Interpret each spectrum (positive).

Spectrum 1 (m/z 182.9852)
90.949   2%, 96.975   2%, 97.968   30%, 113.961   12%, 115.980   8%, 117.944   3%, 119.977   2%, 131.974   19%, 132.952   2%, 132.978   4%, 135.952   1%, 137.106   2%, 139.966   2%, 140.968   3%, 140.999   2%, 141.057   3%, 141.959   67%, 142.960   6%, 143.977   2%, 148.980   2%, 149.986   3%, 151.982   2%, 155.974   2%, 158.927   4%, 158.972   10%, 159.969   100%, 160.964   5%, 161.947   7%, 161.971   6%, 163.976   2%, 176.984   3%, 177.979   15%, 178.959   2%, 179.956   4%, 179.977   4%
Reads as inorganic or metal-containing ion. Retention time: 813 s.

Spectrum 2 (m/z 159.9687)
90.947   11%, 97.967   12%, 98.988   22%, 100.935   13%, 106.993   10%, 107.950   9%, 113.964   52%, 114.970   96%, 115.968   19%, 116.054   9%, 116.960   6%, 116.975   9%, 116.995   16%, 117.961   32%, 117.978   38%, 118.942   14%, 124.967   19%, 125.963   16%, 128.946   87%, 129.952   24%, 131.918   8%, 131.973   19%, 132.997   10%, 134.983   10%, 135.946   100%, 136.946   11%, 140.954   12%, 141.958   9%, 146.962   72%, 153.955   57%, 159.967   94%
Reads as inorganic or metal-containing ion. Retention time: 814 s.

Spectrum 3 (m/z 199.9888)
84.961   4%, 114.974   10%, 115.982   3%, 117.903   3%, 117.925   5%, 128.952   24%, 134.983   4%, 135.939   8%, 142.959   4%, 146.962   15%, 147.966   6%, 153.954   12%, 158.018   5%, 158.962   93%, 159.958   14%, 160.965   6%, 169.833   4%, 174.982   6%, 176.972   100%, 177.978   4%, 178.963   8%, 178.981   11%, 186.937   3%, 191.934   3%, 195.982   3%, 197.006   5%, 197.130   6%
Reads as inorganic or metal-containing ion. Retention time: 814 s.

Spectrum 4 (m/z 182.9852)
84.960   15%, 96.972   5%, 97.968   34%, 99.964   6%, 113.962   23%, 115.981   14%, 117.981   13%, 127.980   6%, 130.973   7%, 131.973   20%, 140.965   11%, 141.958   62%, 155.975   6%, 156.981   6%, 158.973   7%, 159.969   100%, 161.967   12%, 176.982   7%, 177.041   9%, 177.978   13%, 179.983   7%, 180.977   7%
Reads as inorganic or metal-containing ion. Retention time: 809 s.

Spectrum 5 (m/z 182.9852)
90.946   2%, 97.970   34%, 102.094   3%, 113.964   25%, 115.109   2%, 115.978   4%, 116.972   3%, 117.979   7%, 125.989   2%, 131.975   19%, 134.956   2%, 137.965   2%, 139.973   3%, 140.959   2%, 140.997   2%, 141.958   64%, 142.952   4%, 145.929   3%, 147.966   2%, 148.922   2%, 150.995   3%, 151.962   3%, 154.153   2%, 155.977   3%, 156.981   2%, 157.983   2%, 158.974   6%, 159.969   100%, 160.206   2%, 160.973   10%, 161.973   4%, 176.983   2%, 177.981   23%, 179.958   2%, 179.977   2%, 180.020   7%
Reads as inorganic or metal-containing ion. Retention time: 814 s.

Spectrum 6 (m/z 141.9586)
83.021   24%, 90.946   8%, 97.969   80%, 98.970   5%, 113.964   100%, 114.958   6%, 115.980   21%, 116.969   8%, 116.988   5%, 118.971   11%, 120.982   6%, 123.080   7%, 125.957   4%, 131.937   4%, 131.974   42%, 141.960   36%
Reads as inorganic or metal-containing ion. Retention time: 815 s.

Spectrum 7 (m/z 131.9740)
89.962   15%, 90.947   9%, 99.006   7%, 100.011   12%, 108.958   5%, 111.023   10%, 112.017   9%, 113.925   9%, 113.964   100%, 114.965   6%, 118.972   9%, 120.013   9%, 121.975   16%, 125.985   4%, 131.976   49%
Reads as inorganic or metal-containing ion. This scan alone may not settle the call. Retention time: 815 s.

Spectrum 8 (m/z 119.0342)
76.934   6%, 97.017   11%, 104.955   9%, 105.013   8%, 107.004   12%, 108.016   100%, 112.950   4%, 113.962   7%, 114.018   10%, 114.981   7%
C4H7O4+; most likely C4H6O4 as [M+H]+. No structure assigned. Retention time: 815 s.

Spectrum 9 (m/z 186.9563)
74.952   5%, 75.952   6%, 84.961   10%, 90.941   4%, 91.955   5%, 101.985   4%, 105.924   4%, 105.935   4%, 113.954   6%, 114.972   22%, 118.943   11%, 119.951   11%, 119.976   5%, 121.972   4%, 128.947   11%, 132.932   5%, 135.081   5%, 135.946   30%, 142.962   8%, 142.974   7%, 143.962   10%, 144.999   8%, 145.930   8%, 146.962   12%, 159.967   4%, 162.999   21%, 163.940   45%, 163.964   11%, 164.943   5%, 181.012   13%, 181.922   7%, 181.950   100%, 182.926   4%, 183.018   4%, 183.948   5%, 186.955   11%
Reads as inorganic or metal-containing ion. Retention time: 811 s.

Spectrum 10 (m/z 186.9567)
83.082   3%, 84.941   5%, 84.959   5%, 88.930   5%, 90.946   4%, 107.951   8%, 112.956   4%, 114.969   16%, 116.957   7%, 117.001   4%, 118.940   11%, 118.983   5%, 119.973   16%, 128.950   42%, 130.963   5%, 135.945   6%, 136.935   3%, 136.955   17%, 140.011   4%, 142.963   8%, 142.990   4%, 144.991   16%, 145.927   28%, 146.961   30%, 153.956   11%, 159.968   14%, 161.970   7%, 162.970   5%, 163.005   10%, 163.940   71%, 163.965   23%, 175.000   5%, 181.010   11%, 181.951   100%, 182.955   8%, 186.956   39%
Reads as inorganic or metal-containing ion. Retention time: 812 s.

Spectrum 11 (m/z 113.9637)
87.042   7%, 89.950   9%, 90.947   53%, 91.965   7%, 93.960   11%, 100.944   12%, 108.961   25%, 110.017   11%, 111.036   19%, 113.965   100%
Probably not a sample metabolite as such: iron adduct ion, FeC2H4NO+. Retention time: 810 s.

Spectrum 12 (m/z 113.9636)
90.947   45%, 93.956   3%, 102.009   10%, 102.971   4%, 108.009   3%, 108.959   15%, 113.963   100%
Reads as inorganic or metal-containing ion. Retention time: 812 s.

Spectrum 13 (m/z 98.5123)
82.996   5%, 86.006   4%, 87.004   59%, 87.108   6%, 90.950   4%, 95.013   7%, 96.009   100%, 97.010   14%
Unassigned. Retention time: 812 s.

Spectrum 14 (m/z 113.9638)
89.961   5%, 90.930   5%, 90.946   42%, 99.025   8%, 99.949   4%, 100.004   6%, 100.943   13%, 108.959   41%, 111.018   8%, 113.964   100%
Probably not a sample metabolite as such: iron adduct ion, FeC2H4NO+. Retention time: 811 s.

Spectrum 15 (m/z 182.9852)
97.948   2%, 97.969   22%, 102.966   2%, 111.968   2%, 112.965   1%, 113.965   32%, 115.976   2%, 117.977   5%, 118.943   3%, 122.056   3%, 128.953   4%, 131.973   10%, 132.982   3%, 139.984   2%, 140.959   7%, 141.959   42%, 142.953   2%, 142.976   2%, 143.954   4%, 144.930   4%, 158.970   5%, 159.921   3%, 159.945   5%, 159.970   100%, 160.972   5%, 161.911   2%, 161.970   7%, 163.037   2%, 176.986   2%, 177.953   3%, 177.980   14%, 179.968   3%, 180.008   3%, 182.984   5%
Reads as inorganic or metal-containing ion. Retention time: 813 s.

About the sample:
Organism or sample type: Mus musculus
MS platform: Bruker impact HD (Q-TOF)
Time: embryonic day 17.5
Material: urine
Data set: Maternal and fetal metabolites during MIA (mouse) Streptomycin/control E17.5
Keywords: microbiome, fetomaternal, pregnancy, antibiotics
